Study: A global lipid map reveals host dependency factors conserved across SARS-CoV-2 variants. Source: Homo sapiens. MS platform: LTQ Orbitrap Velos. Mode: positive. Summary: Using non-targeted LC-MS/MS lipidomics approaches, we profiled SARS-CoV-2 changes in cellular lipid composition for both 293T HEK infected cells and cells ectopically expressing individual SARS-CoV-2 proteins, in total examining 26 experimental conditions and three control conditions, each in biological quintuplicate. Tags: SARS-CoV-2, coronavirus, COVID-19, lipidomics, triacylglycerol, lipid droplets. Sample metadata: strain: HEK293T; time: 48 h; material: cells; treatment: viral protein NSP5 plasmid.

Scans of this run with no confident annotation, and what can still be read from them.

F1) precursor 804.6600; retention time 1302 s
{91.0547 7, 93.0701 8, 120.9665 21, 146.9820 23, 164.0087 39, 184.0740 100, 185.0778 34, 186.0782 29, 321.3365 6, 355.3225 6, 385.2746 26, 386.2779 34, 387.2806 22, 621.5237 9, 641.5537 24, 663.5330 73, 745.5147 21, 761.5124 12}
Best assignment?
Low-mass fragments fit 93.0701 C7H9+, 91.0547 C7H7+.

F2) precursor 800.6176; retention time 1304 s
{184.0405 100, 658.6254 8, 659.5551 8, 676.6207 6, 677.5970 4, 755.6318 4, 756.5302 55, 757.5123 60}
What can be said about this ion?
Probably PE 40:2, C45H86NO8P, as [M+H]+. Some main peaks are unassigned, so the spectrum may be mixed.

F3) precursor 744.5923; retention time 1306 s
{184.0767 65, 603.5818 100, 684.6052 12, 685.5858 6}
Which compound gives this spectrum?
The ion is C42H83NO7P+.

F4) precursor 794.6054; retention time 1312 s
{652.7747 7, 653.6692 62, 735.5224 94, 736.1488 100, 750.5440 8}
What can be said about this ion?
The ion is C44H86NNaO7P+. This scan alone may not settle the call. Some main peaks are unassigned, so the spectrum may be mixed.

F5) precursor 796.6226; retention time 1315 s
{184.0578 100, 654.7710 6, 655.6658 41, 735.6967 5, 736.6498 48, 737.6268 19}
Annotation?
Best ion formula, uncertain: C46H87NO7P+. This scan alone may not settle the call.

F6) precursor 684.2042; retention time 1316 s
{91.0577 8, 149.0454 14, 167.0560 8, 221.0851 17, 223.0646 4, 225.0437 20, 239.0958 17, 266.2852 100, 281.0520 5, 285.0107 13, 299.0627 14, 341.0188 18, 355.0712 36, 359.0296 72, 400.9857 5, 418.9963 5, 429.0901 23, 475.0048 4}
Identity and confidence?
Reads as siloxane background ion.

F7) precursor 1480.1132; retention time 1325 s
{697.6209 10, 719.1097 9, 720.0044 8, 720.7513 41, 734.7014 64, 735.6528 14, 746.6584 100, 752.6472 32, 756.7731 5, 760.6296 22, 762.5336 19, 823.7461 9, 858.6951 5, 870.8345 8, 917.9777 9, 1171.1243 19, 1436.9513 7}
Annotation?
Best ion formula, uncertain: C84H157N2O14P2+. This ion alone may not settle the call. Some main peaks are unassigned, so the spectrum may be mixed.

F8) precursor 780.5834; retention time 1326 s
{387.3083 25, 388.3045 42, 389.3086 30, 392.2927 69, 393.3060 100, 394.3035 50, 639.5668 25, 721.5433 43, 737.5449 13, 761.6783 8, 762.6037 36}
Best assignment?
Best ion formula, uncertain: C45H81NO7P+. The selected precursor is its M+2 isotope peak.
